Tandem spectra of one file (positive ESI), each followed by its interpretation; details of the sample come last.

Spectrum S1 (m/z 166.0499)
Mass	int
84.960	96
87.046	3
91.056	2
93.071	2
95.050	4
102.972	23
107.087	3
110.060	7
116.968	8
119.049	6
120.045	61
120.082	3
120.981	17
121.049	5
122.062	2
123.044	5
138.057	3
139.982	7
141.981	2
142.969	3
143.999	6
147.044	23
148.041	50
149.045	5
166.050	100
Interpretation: Best ion formula, uncertain: C8H8NO3+. Observed at 1.8 min.

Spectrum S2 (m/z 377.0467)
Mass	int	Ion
118.087	3
119.051	3
143.167	2
147.044	42	C9H7O2+
169.026	38	C9H6NaO2+
170.031	4
178.052	5
179.056	5
231.011	100	C6H8NaO8+
232.017	8
Interpretation: [M+Na]+ of C15H14O10; best candidate, uncertain: O=C(O)CC(O)(C(=O)O)C(OC(=O)C=Cc1ccc(O)cc1)C(=O)O. Observed at 1.8 min.
Possible structures for C15H14O10 [M+Na]+ (probability): O=C(O)CC(O)(C(=O)O)C(OC(=O)C=Cc1ccc(O)cc1)C(=O)O (0.61); something else (0.39)

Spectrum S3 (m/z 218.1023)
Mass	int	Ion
86.061	17	C4H8NO+
87.045	54	C4H7O2+
88.049	3
98.976	14
101.060	6	C5H9O2+
111.046	3
112.076	4	C6H10NO+
116.986	11
130.088	3
134.997	8
144.104	2
150.057	7
155.072	7
158.081	100	C7H12NO3+ (loss of C2H4O2)
158.997	8
159.085	11
172.097	15	C8H14NO3+ (loss of CH2O2)
173.083	3
173.103	3
177.010	10
178.050	29
179.056	3
194.944	8
Interpretation: Likely formula C9H15NO5 ([M+H]+, ion C9H16NO5+). Observed at 1.8 min.

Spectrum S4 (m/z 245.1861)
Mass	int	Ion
86.097	100	C5H12N+
87.046	9
87.101	9
114.092	18	C6H12NO+
145.030	2
155.120	3
172.099	3
177.057	3
186.114	2
217.995	3
245.186	14	precursor
Interpretation: Likely formula C12H24N2O3 ([M+H]+, ion C12H25N2O3+). Likely class: Carboxylic acids and derivatives. A better scan would help confirm this. Observed at 1.8 min.
Possible structures for C12H24N2O3 [M+H]+ (probability): Leucylleucine, CC(C)CC(N)C(=O)NC(CC(C)C)C(=O)O (0.17); H-Leu-Ile-OH, CCC(C)C(NC(=O)C(N)CC(C)C)C(=O)O (0.04); something else (0.79)

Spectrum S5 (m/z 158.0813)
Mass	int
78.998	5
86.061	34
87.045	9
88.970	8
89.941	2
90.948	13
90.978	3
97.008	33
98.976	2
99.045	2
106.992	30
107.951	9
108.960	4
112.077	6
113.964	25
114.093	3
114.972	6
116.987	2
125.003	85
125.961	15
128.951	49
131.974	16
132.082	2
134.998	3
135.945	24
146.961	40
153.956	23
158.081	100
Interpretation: The ion is C7H12NO3+. This ion alone may not settle the call. Much of the strong signal is not assigned to this ion. Observed at 1.8 min.

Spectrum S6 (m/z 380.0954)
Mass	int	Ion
185.045	6	C8H9O5+
187.073	1	C10H12NaO2+
211.800	1
218.024	2
218.043	15	C9H9NNaO4+
277.788	1
380.095	100	precursor
Interpretation: Likely formula C15H19NO9 ([M+Na]+, ion C15H19NNaO9+). A better scan would help confirm this. Observed at 1.8 min.

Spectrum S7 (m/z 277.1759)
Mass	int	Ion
87.045	51	C4H7O2+
100.076	3
101.061	16
120.082	7	C8H10N+
149.024	28	C8H5O3+
155.072	6
158.081	100	C7H12NO3+
159.085	5
172.097	98	C8H14NO3+
173.084	4
173.101	6
186.115	16	C12H14N2+•
213.925	7
214.218	3
254.028	6
Interpretation: Best ion formula, uncertain: C12H25N2O5+. A better scan would help confirm this. Observed at 1.8 min.

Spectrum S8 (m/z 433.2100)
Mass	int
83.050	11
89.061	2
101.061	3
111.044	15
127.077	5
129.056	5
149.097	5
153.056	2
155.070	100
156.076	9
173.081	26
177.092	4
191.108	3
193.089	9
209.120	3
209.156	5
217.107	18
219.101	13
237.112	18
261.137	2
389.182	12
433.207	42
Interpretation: Small ions: 129.056 C6H9O3+, 111.044 C6H7O2+, 83.050 C5H7O+. Observed at 1.8 min.

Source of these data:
Sample origin: Zea mays
Acquired on: Q-Exactive
Study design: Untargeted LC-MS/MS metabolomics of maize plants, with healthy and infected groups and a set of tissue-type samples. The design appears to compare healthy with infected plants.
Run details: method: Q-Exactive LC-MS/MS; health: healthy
Title: 3D-Maize I
